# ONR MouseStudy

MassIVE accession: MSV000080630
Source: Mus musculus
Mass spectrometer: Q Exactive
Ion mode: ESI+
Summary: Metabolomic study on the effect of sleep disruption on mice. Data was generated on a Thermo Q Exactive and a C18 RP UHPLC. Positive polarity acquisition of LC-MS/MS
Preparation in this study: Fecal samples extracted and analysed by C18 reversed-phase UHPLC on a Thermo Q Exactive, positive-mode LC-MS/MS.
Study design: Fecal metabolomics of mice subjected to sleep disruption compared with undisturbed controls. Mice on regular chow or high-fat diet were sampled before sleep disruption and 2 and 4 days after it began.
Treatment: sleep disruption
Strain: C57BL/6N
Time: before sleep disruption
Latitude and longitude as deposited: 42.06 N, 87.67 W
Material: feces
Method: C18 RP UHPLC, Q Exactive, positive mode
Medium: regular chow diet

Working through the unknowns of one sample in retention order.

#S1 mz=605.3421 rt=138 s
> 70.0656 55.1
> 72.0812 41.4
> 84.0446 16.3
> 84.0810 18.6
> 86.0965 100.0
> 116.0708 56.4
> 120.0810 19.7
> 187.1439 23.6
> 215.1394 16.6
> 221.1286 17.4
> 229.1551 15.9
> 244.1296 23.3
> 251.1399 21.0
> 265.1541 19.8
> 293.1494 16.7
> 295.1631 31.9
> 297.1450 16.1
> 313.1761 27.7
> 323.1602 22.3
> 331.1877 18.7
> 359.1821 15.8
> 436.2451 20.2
Ion C27H49N4O11+, likely [M+H]+ of C27H48N4O11; structure open. Class: Carboxylic acids and derivatives. Confidence 0.89.
Peak formulas, by exact mass: m/z 70.0656 C4H8N+; m/z 72.0812 C4H10N+; m/z 84.0446 C4H6NO+; m/z 84.0810 C5H10N+; m/z 86.0965 C5H12N+; m/z 116.0708 C5H10NO2+; m/z 120.0810 C8H10N+; m/z 187.1439 C9H19N2O2+; m/z 215.1394 C10H19N2O3+; m/z 221.1286 C12H17N2O2+; m/z 229.1551 C11H21N2O3+; m/z 244.1296 C10H18N3O4+; m/z 251.1399 C13H19N2O3+; m/z 265.1541 C14H21N2O3+; m/z 293.1494 C15H21N2O4+; m/z 297.1450 C14H21N2O5+; m/z 313.1761 C15H25N2O5+; m/z 323.1602 C16H23N2O5+; m/z 331.1877 C15H27N2O6+; m/z 359.1821 C16H27N2O7+; m/z 436.2451 C24H36O7+•

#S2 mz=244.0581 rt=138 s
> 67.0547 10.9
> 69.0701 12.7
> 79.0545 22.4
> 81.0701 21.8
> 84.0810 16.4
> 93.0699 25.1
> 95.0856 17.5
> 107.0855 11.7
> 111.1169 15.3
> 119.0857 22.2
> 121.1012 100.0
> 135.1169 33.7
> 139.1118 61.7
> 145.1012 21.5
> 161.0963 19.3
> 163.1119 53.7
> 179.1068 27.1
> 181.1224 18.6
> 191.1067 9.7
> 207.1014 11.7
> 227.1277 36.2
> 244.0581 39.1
Tentative composition C11H11NNaO4+. Another ion of the same compound would help confirm this. Much of the strong signal is not assigned to this ion.

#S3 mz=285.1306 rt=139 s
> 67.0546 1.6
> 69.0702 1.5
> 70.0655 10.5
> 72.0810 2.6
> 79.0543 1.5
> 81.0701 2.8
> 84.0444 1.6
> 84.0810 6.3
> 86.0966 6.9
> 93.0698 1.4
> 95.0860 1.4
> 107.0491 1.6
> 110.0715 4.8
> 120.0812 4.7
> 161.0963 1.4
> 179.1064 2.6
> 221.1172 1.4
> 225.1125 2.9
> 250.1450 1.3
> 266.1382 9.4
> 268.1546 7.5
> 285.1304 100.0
Small ions: 120.0812 C8H10N+, 95.0860 C7H11+, 93.0698 C7H9+, 86.0966 C5H12N+, 84.0810 C5H10N+, 84.0444 C4H6NO+, 81.0701 C6H9+, 79.0543 C6H7+, 72.0810 C4H10N+, 70.0655 C4H8N+, 69.0702 C5H9+, 67.0546 C5H7+.

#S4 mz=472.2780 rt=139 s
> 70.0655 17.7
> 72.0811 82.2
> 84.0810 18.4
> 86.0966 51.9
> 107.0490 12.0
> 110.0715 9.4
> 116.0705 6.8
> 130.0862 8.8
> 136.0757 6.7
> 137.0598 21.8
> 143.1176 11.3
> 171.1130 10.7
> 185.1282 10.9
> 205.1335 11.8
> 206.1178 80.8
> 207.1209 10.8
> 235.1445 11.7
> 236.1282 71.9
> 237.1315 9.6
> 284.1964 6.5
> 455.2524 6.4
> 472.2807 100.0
Ion C26H38N3O5+, likely [M+H]+ of C26H37N3O5; structure open. Class: Phenols. A better scan would help confirm this. Confidence 0.83.
Chance of each structure for C26H37N3O5 [M+H]+: COc1cc(CCC(=O)NCCCN(CCCCN)C(=O)CCc2ccc(O)cc2)ccc1O (in silico): 0.10; COc1cc(CCC(=O)N(CCCCN)CCCNC(=O)CCc2ccc(O)cc2)ccc1O (in silico): 0.04; none of these: 0.86
Peak formulas, by exact mass: m/z 70.0655 C4H8N+; m/z 72.0811 C4H10N+; m/z 84.0810 C5H10N+; m/z 86.0966 C5H12N+; m/z 107.0490 C7H7O+; m/z 110.0715 C5H8N3+; m/z 116.0705 C5H10NO2+; m/z 130.0862 C6H12NO2+; m/z 136.0757 C8H10NO+; m/z 137.0598 C8H9O2+; m/z 143.1176 C7H15N2O+; m/z 171.1130 C8H15N2O2+; m/z 185.1282 C9H17N2O2+; m/z 205.1335 C12H17N2O+; m/z 206.1178 C12H16NO2+; m/z 235.1445 C13H19N2O2+; m/z 236.1282 C13H18NO3+; m/z 284.1964 C14H26N3O3+; m/z 455.2524 C26H35N2O5+; m/z 472.2807 C26H38N3O5+ precursor

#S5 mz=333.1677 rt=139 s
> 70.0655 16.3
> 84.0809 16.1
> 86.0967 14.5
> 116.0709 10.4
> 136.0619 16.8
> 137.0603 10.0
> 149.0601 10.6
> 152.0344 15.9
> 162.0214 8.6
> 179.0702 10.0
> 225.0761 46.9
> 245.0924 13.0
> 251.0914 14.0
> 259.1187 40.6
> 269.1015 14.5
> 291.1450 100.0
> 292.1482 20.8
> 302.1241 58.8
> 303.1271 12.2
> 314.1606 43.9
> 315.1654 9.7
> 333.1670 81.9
Mass differences fit CH5N to 302.1241. Small ions: 116.0709 C5H10NO2+, 86.0967 C5H12N+, 84.0809 C5H10N+, 70.0655 C4H8N+.

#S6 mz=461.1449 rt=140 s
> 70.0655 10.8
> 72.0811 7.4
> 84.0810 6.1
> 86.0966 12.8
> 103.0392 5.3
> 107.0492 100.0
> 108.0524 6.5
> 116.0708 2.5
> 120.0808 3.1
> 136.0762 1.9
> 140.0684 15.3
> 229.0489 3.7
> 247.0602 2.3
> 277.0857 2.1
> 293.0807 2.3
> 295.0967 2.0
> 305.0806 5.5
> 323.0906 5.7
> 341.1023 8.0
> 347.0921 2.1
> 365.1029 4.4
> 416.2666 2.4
Small ions: 103.0392 C4H7O3+, 86.0966 C5H12N+, 84.0810 C5H10N+, 72.0811 C4H10N+, 70.0655 C4H8N+.

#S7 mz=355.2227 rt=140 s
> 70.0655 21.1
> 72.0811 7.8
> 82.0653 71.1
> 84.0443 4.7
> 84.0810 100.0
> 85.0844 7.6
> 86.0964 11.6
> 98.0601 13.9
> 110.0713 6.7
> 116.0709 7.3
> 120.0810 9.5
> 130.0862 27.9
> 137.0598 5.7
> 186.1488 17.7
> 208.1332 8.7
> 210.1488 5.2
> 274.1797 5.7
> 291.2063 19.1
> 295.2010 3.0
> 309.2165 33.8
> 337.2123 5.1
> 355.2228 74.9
Ion C18H31N2O5+, likely [M+H]+ of C18H30N2O5; structure open. A better scan would help confirm this. Confidence 0.72.
Peak formulas, by exact mass: m/z 70.0655 C4H8N+; m/z 72.0811 C4H10N+; m/z 82.0653 C5H8N+; m/z 84.0443 C4H6NO+; m/z 84.0810 C5H10N+; m/z 86.0964 C5H12N+; m/z 98.0601 C5H8NO+; m/z 116.0709 C5H10NO2+; m/z 120.0810 C8H10N+; m/z 130.0862 C6H12NO2+; m/z 137.0598 C8H9O2+; m/z 186.1488 C10H20NO2+; m/z 208.1332 C12H18NO2+; m/z 210.1488 C12H20NO2+; m/z 274.1797 C17H24NO2+; m/z 291.2063 C17H27N2O2+; m/z 309.2165 C17H29N2O3+; m/z 337.2123 C18H29N2O4+; m/z 355.2228 C18H31N2O5+ precursor

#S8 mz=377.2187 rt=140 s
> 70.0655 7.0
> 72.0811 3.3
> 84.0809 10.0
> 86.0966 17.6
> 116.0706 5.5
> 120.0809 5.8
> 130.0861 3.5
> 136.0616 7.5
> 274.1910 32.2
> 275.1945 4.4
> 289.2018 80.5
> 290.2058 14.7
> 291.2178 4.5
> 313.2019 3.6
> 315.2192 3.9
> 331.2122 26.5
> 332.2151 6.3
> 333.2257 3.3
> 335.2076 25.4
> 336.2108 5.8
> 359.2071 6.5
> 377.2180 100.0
Mass differences fit C2H2O to 335.2076, CH2O2 to 331.2122. Tentative formulas, best first: C19H29N4O4+ 0.60. If right, neutral C19H28N4O4, [M+H]+. Assuming C19H29N4O4+: fragments: 359.2071 C19H27N4O3+, 335.2076 C17H27N4O3+, 331.2122 C18H27N4O2+, 315.2192 C18H27N4O+, 313.2019 C18H25N4O+, 291.2178 C16H27N4O+, 289.2018 C16H25N4O+, 274.1910 C16H24N3O+, 136.0616 C4H10NO4+, 130.0861 C6H12NO2+, 120.0809 C8H10N+, 116.0706 C5H10NO2+, 86.0966 C5H12N+, 84.0809 C5H10N+, 72.0811 C4H10N+, 70.0655 C4H8N+.

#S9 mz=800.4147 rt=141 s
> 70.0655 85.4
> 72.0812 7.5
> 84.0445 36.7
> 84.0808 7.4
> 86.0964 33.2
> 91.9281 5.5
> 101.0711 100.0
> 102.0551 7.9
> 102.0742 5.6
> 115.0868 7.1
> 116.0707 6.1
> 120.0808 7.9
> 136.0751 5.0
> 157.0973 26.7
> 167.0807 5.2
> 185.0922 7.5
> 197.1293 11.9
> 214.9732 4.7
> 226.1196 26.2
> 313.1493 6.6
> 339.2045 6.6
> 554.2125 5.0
Ion C34H58N9O13+, likely [M+H]+ of C34H57N9O13; structure open. Confidence 0.76.
Peak formulas, by exact mass: m/z 70.0655 C4H8N+; m/z 72.0812 C4H10N+; m/z 84.0445 C4H6NO+; m/z 84.0808 C5H10N+; m/z 86.0964 C5H12N+; m/z 101.0711 C4H9N2O+; m/z 102.0551 C4H8NO2+; m/z 115.0868 C5H11N2O+; m/z 116.0707 C5H10NO2+; m/z 120.0808 C8H10N+; m/z 136.0751 C8H10NO+; m/z 157.0973 C7H13N2O2+; m/z 167.0807 C8H11N2O2+; m/z 185.0922 C8H13N2O3+; m/z 197.1293 C10H17N2O2+; m/z 226.1196 C10H16N3O3+; m/z 554.2125 C23H32N5O11+

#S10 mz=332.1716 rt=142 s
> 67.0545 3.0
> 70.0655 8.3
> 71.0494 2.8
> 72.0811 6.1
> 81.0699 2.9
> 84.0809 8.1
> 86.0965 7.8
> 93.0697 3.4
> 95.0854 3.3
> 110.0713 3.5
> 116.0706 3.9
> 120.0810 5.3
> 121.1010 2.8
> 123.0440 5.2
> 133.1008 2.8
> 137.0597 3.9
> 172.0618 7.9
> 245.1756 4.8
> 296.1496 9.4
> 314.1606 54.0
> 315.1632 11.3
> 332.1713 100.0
Tentative composition C15H26NO7+. Another ion of the same compound would help confirm this. Confidence 0.55.
Peak formulas, by exact mass: m/z 67.0545 C5H7+; m/z 70.0655 C4H8N+; m/z 71.0494 C4H7O+; m/z 72.0811 C4H10N+; m/z 81.0699 C6H9+; m/z 84.0809 C5H10N+; m/z 86.0965 C5H12N+; m/z 93.0697 C7H9+; m/z 95.0854 C7H11+; m/z 116.0706 C5H10NO2+; m/z 120.0810 C8H10N+; m/z 123.0440 C7H7O2+; m/z 133.1008 C10H13+; m/z 137.0597 C8H9O2+; m/z 245.1756 C13H25O4+; m/z 296.1496 C15H22NO5+; m/z 314.1606 C15H24NO6+; m/z 332.1713 C15H26NO7+ precursor

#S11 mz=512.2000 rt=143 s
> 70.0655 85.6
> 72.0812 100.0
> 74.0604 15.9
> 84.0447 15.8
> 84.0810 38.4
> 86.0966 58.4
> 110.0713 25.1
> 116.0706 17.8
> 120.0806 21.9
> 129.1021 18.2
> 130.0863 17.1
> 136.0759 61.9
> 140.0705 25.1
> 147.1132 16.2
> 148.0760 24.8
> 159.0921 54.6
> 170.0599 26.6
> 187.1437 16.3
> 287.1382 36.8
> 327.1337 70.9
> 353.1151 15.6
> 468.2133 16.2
Tentative composition C26H30N3O8+. A better scan would help confirm this. Confidence 0.72.
Peak formulas, by exact mass: m/z 70.0655 C4H8N+; m/z 72.0812 C4H10N+; m/z 74.0604 C3H8NO+; m/z 84.0447 C4H6NO+; m/z 84.0810 C5H10N+; m/z 86.0966 C5H12N+; m/z 110.0713 C5H8N3+; m/z 116.0706 C5H10NO2+; m/z 120.0806 C8H10N+; m/z 129.1021 C6H13N2O+; m/z 130.0863 C6H12NO2+; m/z 136.0759 C8H10NO+; m/z 140.0705 C7H10NO2+; m/z 147.1132 C6H15N2O2+; m/z 148.0760 C9H10NO+; m/z 159.0921 C10H11N2+; m/z 170.0599 C11H8NO+; m/z 187.1437 C9H19N2O2+; m/z 287.1382 C16H19N2O3+; m/z 327.1337 C18H19N2O4+; m/z 468.2133 C25H30N3O6+

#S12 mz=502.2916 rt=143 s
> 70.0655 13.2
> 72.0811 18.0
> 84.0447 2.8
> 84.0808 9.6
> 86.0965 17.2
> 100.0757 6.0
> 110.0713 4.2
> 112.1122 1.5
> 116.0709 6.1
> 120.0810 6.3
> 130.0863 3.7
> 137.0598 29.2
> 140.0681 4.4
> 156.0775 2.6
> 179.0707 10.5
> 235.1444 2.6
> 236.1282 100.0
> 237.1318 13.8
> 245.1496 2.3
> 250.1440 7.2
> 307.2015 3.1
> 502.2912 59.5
Ion C27H40N3O6+, likely [M+H]+ of C27H39N3O6; structure open. Class: Phenols. Confidence 0.86.
Chance of each structure for C27H39N3O6 [M+H]+: COc1cc(CCC(=O)NCCCCNCCCNC(=O)CCc2ccc(O)c(OC)c2)ccc1O (in silico): 0.11; COc1ccc(CCC(=O)NCCCCNCCCNC(=O)CCc2ccc(OC)c(O)c2)cc1O (in silico): 0.07; none of these: 0.82
Peak formulas, by exact mass: m/z 70.0655 C4H8N+; m/z 72.0811 C4H10N+; m/z 84.0808 C5H10N+; m/z 86.0965 C5H12N+; m/z 100.0757 C5H10NO+; m/z 110.0713 C5H8N3+; m/z 116.0709 C5H10NO2+; m/z 120.0810 C8H10N+; m/z 137.0598 C8H9O2+; m/z 179.0707 C10H11O3+; m/z 236.1282 C13H18NO3+; m/z 250.1440 C14H20NO3+; m/z 502.2912 C27H40N3O6+ precursor

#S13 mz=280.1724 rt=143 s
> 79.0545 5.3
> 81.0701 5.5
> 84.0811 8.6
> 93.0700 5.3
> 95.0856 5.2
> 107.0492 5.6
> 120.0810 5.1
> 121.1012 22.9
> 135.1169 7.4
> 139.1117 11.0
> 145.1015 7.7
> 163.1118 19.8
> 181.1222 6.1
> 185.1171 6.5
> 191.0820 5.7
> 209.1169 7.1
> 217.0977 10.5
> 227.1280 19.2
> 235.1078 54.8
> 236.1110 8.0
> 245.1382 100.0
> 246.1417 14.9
Small ions: 145.1015 C11H13+, 135.1169 C10H15+, 120.0810 C8H10N+, 95.0856 C7H11+, 93.0700 C7H9+, 84.0811 C5H10N+, 81.0701 C6H9+, 79.0545 C6H7+.

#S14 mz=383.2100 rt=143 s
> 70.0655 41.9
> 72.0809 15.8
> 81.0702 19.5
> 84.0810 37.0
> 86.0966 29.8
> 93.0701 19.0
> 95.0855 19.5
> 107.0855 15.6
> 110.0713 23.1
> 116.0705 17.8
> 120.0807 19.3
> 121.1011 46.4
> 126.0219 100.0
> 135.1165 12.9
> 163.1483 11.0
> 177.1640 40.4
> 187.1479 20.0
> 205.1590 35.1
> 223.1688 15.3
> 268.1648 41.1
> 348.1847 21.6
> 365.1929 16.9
Small ions: 163.1483 C12H19+, 135.1165 C10H15+, 120.0807 C8H10N+, 116.0705 C5H10NO2+, 107.0855 C8H11+, 95.0855 C7H11+, 93.0701 C7H9+, 86.0966 C5H12N+, 84.0810 C5H10N+, 81.0702 C6H9+, 72.0809 C4H10N+, 70.0655 C4H8N+.

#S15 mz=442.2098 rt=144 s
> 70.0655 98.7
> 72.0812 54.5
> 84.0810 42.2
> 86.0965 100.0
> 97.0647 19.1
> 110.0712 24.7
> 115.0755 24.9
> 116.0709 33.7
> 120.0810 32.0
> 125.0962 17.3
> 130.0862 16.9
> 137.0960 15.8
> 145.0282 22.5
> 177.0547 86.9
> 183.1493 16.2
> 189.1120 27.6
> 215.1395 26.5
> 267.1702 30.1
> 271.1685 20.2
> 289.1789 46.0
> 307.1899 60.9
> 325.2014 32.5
Tentative composition C18H36NO9S+. This spectrum alone may not be enough to confirm it. Confidence 0.56.
Peak formulas, by exact mass: m/z 97.0647 C6H9O+; m/z 115.0755 C6H11O2+; m/z 125.0962 C8H13O+; m/z 137.0960 C9H13O+; m/z 145.0282 C9H5O2+; m/z 177.0547 C10H9O3+; m/z 189.1120 C9H17O4+
